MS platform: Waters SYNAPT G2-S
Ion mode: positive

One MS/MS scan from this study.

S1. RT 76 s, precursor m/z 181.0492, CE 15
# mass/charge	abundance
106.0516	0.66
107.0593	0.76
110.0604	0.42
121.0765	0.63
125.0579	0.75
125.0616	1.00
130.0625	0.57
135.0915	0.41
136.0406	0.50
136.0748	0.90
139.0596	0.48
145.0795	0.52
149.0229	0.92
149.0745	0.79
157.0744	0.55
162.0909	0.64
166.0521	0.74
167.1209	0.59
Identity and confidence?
Precursor loses CH4O to 149.0229. Best ion formula, uncertain: C9H9O4+. This scan alone may not settle the call. Much of the strong signal is not assigned to this ion. The spectrum may be mixed.
